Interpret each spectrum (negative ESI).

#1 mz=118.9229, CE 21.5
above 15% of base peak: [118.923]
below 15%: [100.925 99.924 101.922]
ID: Likely inorganic or metal-containing ion. Observed at 3.7 min.

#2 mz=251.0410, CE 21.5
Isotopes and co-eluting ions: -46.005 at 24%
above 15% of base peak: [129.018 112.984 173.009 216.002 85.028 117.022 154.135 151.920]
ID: Composition C8H11O9-; not identified further. Observed at 3.7 min.

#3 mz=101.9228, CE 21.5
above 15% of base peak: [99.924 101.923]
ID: Likely inorganic or metal-containing ion. This scan alone may not settle the call. The spectrum may be mixed. Observed at 3.7 min.

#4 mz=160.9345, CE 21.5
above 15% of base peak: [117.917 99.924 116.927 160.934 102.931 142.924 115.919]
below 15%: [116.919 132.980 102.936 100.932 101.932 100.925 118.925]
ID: Likely inorganic or metal-containing ion. The spectrum may be mixed. Observed at 3.7 min.

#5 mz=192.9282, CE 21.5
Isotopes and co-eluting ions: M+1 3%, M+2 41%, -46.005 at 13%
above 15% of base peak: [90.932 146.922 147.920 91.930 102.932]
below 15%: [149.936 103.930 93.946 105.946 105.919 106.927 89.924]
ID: Likely inorganic or metal-containing ion. Observed at 3.6 min.

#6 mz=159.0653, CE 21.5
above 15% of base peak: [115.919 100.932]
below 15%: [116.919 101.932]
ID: Likely inorganic or metal-containing ion. The spectrum may be mixed. Observed at 3.7 min.

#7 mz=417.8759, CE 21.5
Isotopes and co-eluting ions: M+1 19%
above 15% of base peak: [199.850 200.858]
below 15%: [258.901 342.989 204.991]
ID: Likely inorganic or metal-containing ion. Observed at 3.7 min.

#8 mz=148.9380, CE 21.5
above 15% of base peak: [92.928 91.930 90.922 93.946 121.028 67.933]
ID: Likely inorganic or metal-containing ion. The spectrum may be mixed. Observed at 3.7 min.

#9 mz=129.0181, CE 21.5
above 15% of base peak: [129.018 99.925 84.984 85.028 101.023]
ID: Likely inorganic or metal-containing ion. The spectrum may be mixed. Observed at 3.6 min.

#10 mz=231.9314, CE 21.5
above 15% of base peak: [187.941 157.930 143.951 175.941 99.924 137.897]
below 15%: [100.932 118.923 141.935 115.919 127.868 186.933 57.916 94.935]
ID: Likely inorganic or metal-containing ion. Observed at 3.7 min.

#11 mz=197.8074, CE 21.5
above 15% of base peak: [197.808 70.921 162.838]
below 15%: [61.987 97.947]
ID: Likely inorganic or metal-containing ion. Observed at 3.7 min.

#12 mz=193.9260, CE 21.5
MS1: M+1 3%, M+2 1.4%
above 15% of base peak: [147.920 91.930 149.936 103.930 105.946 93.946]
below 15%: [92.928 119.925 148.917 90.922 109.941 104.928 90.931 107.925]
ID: Likely inorganic or metal-containing ion. Observed at 3.6 min.

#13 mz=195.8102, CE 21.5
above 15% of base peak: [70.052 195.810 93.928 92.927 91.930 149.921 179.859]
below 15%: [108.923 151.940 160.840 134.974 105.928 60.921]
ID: Likely inorganic or metal-containing ion. This scan alone may not settle the call. Observed at 3.7 min.

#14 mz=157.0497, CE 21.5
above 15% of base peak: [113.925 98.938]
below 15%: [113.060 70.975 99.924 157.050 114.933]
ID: Likely inorganic or metal-containing ion. The spectrum may be mixed. Observed at 3.7 min.

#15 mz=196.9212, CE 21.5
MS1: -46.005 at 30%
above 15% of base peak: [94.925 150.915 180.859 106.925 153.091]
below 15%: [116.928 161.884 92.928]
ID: Likely inorganic or metal-containing ion. Observed at 3.7 min.

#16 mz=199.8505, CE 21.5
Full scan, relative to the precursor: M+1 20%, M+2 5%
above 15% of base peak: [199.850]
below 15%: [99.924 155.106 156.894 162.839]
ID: Likely inorganic or metal-containing ion. Observed at 3.7 min.

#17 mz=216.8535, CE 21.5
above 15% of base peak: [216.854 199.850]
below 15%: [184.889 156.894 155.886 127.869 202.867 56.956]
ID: Likely inorganic or metal-containing ion. Observed at 3.7 min.

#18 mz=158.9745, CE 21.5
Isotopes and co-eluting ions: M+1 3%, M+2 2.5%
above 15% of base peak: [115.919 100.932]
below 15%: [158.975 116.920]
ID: Likely inorganic or metal-containing ion. Observed at 3.7 min.

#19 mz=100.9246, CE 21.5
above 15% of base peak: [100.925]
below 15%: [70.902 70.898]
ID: Likely inorganic or metal-containing ion. This scan alone may not settle the call. The spectrum may be mixed. Observed at 3.7 min.

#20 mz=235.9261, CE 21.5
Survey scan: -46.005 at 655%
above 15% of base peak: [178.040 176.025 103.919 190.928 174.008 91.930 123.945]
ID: Likely inorganic or metal-containing ion. This scan alone may not settle the call. Observed at 3.6 min.

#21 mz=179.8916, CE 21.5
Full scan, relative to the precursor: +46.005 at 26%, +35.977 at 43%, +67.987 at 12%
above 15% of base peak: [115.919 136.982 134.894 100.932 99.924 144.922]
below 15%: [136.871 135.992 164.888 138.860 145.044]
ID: Likely inorganic or metal-containing ion. Observed at 3.7 min.

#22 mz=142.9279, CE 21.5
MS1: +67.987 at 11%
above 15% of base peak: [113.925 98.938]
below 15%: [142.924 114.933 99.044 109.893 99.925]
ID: Likely inorganic or metal-containing ion. This scan alone may not settle the call. Observed at 3.7 min.

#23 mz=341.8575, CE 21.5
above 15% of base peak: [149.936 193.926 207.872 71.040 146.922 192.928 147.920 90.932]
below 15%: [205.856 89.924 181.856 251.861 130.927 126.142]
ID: Likely inorganic or metal-containing ion. Observed at 3.6 min.

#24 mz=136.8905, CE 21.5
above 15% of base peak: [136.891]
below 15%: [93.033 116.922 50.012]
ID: Likely inorganic or metal-containing ion. This scan alone may not settle the call. Observed at 3.7 min.

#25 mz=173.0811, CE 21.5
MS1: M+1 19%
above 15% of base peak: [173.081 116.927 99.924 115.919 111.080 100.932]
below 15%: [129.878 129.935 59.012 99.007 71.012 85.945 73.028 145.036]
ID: Likely inorganic or metal-containing ion. Observed at 3.7 min.

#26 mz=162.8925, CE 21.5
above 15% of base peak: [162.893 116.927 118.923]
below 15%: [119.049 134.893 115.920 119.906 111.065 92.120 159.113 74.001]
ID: Likely inorganic or metal-containing ion. The spectrum may be mixed. Observed at 3.7 min.

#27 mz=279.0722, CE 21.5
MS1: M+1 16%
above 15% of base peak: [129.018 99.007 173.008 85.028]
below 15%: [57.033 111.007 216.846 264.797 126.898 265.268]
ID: Composition C10H15O9-; not identified further. Observed at 3.6 min.

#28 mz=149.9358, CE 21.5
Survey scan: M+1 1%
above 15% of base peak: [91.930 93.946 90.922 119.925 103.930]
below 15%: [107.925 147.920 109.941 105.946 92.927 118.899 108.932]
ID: Likely inorganic or metal-containing ion. Observed at 3.7 min.

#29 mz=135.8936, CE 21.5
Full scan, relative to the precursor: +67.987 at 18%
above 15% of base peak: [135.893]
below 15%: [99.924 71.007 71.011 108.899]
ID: Likely inorganic or metal-containing ion. This scan alone may not settle the call. Observed at 3.7 min.

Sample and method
Source: Solanum lycopersicum
Acquired on: Thermo Q Exactive Plus Orbitrap
Run details: material: roots; treatment: hypoxia (48 h waterlogging); method: C30 reversed phase, negative mode; strain: Moneymaker; extract: isopropanol/chloroform/methanol lipid extraction; chromatography: Reversed phase; Thermo Accucore C30 (150 x 2.1mm,2.6um)
Study: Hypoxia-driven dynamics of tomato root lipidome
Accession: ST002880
